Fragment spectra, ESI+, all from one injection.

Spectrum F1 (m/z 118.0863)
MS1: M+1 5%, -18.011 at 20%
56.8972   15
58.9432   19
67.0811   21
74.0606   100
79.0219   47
Composition C5H12NO2+; not identified further. Some main peaks are unassigned, so the spectrum may be mixed. RT 0.7 min. Collision energy 35.

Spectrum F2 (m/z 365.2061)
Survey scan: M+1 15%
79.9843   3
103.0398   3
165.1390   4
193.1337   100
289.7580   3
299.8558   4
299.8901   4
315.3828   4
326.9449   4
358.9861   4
Candidate ion formulas, none certain: C19H29N2O5+ 0.30. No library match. RT 1.5 min. Collision energy 35.

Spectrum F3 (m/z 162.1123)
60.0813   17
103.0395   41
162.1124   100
Composition C7H16NO3+; not identified further. This scan alone may not settle the call. RT 1.7 min. Collision energy 35.
Annotated peaks: m/z 162.1124 precursor | m/z 103.0395 C4H7O3+ loss of C3H9N | m/z 60.0813 C3H10N+ loss of C4H6O3

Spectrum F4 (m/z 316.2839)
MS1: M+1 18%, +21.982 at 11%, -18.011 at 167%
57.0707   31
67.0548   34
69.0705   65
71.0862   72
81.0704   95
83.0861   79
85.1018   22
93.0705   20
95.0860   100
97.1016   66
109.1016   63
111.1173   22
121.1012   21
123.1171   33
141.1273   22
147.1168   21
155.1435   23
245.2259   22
Ion C18H38NO3+, likely [M+NH4]+ of C18H34O3; structure open. RT 1.9 min. Collision energy 35.
Annotated peaks: m/z 245.2259 C18H29+ loss of H9NO3 | m/z 155.1435 C10H19O+ loss of C8H19NO2 | m/z 147.1168 C11H15+ loss of C7H23NO3 | m/z 141.1273 C9H17O+ loss of C9H21NO2 | m/z 123.1171 C9H15+ loss of C9H23NO3 | m/z 121.1012 C9H13+ loss of C9H25NO3 | m/z 111.1173 C8H15+ | m/z 109.1016 C8H13+ | m/z 97.1016 C7H13+ | m/z 95.0860 C7H11+ | m/z 93.0705 C7H9+ | m/z 85.1018 C6H13+ | m/z 83.0861 C6H11+ | m/z 81.0704 C6H9+ | m/z 71.0862 C5H11+ | m/z 69.0705 C5H9+ | m/z 67.0548 C5H7+ | m/z 57.0707 C4H9+
Possible structures for C18H34O3 [M+NH4]+ (probability): FA 18:1+1O, CCCCCCCCC1OC1CCCCCCCC(=O)O 0.30 | 10-Oxooctadecanoic acid, CCCCCCCCC(=O)CCCCCCCCC(=O)O 0.09 | none of these 0.61

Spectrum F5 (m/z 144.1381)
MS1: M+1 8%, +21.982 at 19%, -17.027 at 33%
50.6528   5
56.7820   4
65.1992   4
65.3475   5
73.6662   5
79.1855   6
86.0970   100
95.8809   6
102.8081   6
Composition C8H18NO+; not identified further. This scan alone may not settle the call. RT 1.9 min. Collision energy 35.
Annotated peaks: m/z 86.0970 C5H12N+ loss of C3H6O

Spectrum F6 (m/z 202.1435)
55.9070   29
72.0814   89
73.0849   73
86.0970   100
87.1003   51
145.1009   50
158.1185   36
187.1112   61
Composition C10H20NO3+; not identified further. Some main peaks are unassigned, so the spectrum may be mixed. The spectrum may be mixed. RT 2.0 min. Collision energy 35.

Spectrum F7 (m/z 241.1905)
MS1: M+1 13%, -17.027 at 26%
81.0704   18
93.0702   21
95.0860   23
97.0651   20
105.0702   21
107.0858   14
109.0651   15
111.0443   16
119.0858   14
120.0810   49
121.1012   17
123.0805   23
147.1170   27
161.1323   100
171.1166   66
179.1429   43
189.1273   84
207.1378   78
Ion formula probably C13H25N2O2+. This spectrum alone may not be enough to confirm it. RT 2.0 min. Collision energy 35.
Annotated peaks: m/z 179.1429 C12H19O+ loss of CH6N2O | m/z 161.1323 C12H17+ loss of CH8N2O2 | m/z 147.1170 C11H15+ loss of C2H10N2O2 | m/z 123.0805 C8H11O+ loss of C5H14N2O | m/z 121.1012 C9H13+ loss of C4H12N2O2 | m/z 120.0810 C8H10N+ loss of C5H15NO2 | m/z 119.0858 C9H11+ loss of C4H14N2O2 | m/z 111.0443 C6H7O2+ loss of C7H18N2 | m/z 109.0651 C7H9O+ loss of C6H16N2O | m/z 107.0858 C8H11+ loss of C5H14N2O2 | m/z 105.0702 C8H9+ loss of C5H16N2O2 | m/z 97.0651 C6H9O+ loss of C7H16N2O | m/z 95.0860 C7H11+ loss of C6H14N2O2 | m/z 93.0702 C7H9+ loss of C6H16N2O2 | m/z 81.0704 C6H9+ loss of C7H16N2O2

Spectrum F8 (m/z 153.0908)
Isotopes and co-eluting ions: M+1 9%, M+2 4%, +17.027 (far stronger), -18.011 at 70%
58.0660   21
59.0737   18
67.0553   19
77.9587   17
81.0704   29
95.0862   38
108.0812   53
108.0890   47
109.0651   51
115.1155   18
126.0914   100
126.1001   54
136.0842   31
Ion formula probably C9H13O2+. Some main peaks are unassigned, so the spectrum may be mixed. RT 2.1 min. Collision energy 35.

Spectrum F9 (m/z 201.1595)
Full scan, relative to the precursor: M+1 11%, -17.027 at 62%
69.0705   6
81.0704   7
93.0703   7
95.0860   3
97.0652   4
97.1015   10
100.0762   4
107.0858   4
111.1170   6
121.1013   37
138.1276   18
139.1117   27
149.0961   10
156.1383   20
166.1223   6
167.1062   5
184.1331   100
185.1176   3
[M+H]+ of C10H20N2O2; best candidate, uncertain: decanediamide, NC(=O)CCCCCCCCC(N)=O. Likely class: Fatty Acyls. RT 2.2 min. Collision energy 35.
Annotated peaks: m/z 184.1331 C10H18NO2+ loss of NH3 | m/z 166.1223 C10H16NO+ loss of H2O + NH3 | m/z 156.1383 C9H18NO+ loss of CH3NO | m/z 139.1117 C9H15O+ loss of CH6N2O | m/z 138.1276 C9H16N+ loss of CH5NO2 | m/z 121.1013 C9H13+ loss of CH8N2O2 | m/z 111.1170 C8H15+ loss of C2H6N2O2 | m/z 107.0858 C8H11+ loss of C2H10N2O2 | m/z 97.1015 C7H13+ loss of C3H8N2O2 | m/z 93.0703 C7H9+ loss of C3H12N2O2 | m/z 81.0704 C6H9+ loss of C4H12N2O2 | m/z 69.0705 C5H9+ loss of C5H12N2O2
Possible structures for C10H20N2O2 [M+H]+ (probability): decanediamide, NC(=O)CCCCCCCCC(N)=O 0.63 | 2-methylnonanediamide, CC(CCCCCCC(N)=O)C(N)=O 0.03 | none of these 0.34

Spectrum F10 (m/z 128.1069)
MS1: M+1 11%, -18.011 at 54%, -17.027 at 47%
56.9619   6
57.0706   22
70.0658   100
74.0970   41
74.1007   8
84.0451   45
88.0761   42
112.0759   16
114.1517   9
Ion formula probably C7H14NO+. RT 2.4 min. Collision energy 35.
Annotated peaks: m/z 112.0759 C6H10NO+ loss of CH4 | m/z 88.0761 C4H10NO+ loss of C3H4 | m/z 84.0451 C4H6NO+ loss of C3H8 | m/z 74.0970 C4H12N+ loss of C3H2O | m/z 70.0658 C4H8N+ loss of C3H6O | m/z 57.0706 C4H9+ loss of C3H5NO

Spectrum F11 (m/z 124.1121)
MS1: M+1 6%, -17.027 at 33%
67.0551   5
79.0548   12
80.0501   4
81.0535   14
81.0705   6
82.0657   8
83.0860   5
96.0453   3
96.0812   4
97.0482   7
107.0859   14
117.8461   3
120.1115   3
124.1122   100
Ion formula probably C8H14N+. RT 2.5 min. Collision energy 35.
Annotated peaks: m/z 124.1122 precursor | m/z 107.0859 C8H11+ loss of NH3 | m/z 96.0812 C6H10N+ loss of C2H4 | m/z 83.0860 C6H11+ loss of C2H3N | m/z 82.0657 C5H8N+ loss of C3H6 | m/z 81.0705 C6H9+ loss of C2H5N | m/z 80.0501 C5H6N+ loss of C3H8 | m/z 79.0548 C6H7+ loss of C2H7N | m/z 67.0551 C5H7+ loss of C3H7N

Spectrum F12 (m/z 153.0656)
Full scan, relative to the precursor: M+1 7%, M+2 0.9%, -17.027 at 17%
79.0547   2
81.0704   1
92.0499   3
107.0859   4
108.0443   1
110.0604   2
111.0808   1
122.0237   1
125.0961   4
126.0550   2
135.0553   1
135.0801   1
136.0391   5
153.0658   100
[M+H]+ of C7H8N2O2, probably N1-Methyl-2-pyridone-5-carboxamide, Cn1cc(C(N)=O)ccc1=O. Likely class: Pyridines and derivatives. RT 2.6 min. Collision energy 35.
Annotated peaks: m/z 153.0658 precursor | m/z 136.0391 C7H6NO2+ loss of NH3 | m/z 135.0553 C7H7N2O+ loss of H2O | m/z 126.0550 C6H8NO2+ loss of HCN | m/z 122.0237 C6H4NO2+ loss of CH5N | m/z 110.0604 C6H8NO+ loss of HNCO | m/z 108.0443 C6H6NO+ loss of CH3NO | m/z 92.0499 C6H6N+ loss of CH3NO2 | m/z 81.0704 C6H9+ loss of CN2O2 | m/z 79.0547 C6H7+ loss of CH2N2O2
Possible structures for C7H8N2O2 [M+H]+ (probability): N1-Methyl-2-pyridone-5-carboxamide, Cn1cc(C(N)=O)ccc1=O 0.76 | none of these 0.24

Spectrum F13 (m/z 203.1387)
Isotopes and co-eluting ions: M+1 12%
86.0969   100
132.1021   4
Ion C9H19N2O3+, likely [M+H]+ of C9H18N2O3; structure open. Likely class: Carboxylic acids and derivatives. RT 2.7 min. Collision energy 35.
Annotated peaks: m/z 86.0969 C5H12N+ loss of C4H7NO3
Possible structures for C9H18N2O3 [M+H]+ (probability): Ala-Ile, CCC(C)C(NC(=O)C(C)N)C(=O)O 0.35 | Ala-Leu, CC(C)CC(NC(=O)C(C)N)C(=O)O 0.17 | none of these 0.48

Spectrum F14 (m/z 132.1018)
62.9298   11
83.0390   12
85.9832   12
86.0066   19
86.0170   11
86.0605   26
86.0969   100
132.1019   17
Ion formula probably C6H14NO2+. This spectrum alone may not be enough to confirm it. The spectrum may be mixed. RT 2.9 min. Collision energy 35.
Annotated peaks: m/z 132.1019 precursor | m/z 86.0969 C5H12N+ loss of CH2O2 | m/z 86.0605 C4H8NO+ loss of C2H6O
Possible structures for C6H13NO2 [M+H]+ (probability): Leucine, CC(C)CC(N)C(=O)O 0.14 | 2-(propylamino)propanoic acid, CCCNC(C)C(=O)O 0.03 | none of these 0.83

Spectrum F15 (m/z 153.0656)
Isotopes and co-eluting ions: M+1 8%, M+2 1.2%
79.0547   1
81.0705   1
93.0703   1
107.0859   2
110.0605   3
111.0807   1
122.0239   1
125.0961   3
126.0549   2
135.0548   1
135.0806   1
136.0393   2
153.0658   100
Composition C7H9N2O2+; not identified further. Likely class: Pyridines and derivatives. RT 3.0 min. Collision energy 35.
Annotated peaks: m/z 153.0658 precursor | m/z 136.0393 C7H6NO2+ loss of NH3 | m/z 135.0548 C7H7N2O+ loss of H2O | m/z 126.0549 C6H8NO2+ loss of HCN | m/z 122.0239 C6H4NO2+ loss of CH5N | m/z 110.0605 C6H8NO+ loss of HNCO | m/z 81.0705 C6H9+ loss of CN2O2 | m/z 79.0547 C6H7+ loss of CH2N2O2

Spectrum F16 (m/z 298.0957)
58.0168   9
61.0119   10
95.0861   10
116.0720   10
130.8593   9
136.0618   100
Ion formula probably C11H16N5O3S+. The spectrum may be mixed. RT 3.0 min. Collision energy 35.
Annotated peaks: m/z 136.0618 C5H6N5+ loss of C6H10O3S | m/z 95.0861 C7H11+

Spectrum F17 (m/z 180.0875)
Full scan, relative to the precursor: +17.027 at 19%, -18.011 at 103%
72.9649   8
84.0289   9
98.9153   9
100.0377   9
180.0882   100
Ion formula probably C7H10N5O+. RT 3.1 min. Collision energy 35.

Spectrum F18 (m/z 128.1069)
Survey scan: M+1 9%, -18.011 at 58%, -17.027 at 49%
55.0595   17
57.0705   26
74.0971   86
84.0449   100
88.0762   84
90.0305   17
Ion formula probably C7H14NO+. RT 3.2 min. Collision energy 35.
Annotated peaks: m/z 88.0762 C4H10NO+ loss of C3H4 | m/z 84.0449 C4H6NO+ loss of C3H8 | m/z 74.0971 C4H12N+ loss of C3H2O | m/z 57.0705 C4H9+ loss of C3H5NO

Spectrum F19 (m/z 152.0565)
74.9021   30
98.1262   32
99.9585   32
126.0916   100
Ion formula probably C5H6N5O+. Some main peaks are unassigned, so the spectrum may be mixed. The spectrum may be mixed. RT 3.7 min. Collision energy 35.

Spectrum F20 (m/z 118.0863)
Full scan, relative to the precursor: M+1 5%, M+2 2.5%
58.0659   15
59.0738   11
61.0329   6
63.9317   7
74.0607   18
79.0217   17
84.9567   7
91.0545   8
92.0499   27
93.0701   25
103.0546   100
Composition C5H12NO2+; not identified further. Some main peaks are unassigned, so the spectrum may be mixed. RT 4.3 min. Collision energy 35.

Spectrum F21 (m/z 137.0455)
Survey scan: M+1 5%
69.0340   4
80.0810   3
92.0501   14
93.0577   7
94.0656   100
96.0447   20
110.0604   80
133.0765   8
Ion C5H5N4O+, likely [M+H]+ of C5H4N4O; structure open. Some main peaks are unassigned, so the spectrum may be mixed. RT 5.0 min. Collision energy 35.

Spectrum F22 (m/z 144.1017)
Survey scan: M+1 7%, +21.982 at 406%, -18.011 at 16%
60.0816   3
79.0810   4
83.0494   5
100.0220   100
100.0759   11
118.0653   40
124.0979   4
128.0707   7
Ion formula probably C7H14NO2+. This scan alone may not settle the call. Some main peaks are unassigned, so the spectrum may be mixed. RT 5.2 min. Collision energy 35.

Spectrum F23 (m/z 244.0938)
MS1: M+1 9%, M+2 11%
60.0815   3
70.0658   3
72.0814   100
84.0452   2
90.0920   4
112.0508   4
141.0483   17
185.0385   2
[M+H]+ of C7H18NO6P; best candidate, uncertain: CN(C)CCOP(=O)(O)OCC(O)CO. Likely class: Organic phosphoric acids and derivatives. RT 5.6 min. Collision energy 35.
Annotated peaks: m/z 72.0814 C4H10N+ loss of C3H9O6P
Possible structures for C7H18NO6P [M+H]+ (probability): CN(C)CCOP(=O)(O)OCC(O)CO 0.51 | none of these 0.49

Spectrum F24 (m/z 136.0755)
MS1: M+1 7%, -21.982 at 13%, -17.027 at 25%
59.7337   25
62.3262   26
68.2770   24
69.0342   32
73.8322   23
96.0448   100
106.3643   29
Ion formula probably C8H10NO+. RT 5.9 min. Collision energy 35.
Annotated peaks: m/z 96.0448 C5H6NO+ loss of C3H4 | m/z 69.0342 C4H5O+ loss of C4H5N

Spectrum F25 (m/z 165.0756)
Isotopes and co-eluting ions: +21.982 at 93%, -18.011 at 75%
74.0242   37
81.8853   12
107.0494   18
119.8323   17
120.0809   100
Formula: undetermined. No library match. RT 6.6 min. Collision energy 35.

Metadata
Source: Mus musculus
MS platform: Thermo Q Exactive Orbitrap
Material: placenta
Genotype: wild type
Method: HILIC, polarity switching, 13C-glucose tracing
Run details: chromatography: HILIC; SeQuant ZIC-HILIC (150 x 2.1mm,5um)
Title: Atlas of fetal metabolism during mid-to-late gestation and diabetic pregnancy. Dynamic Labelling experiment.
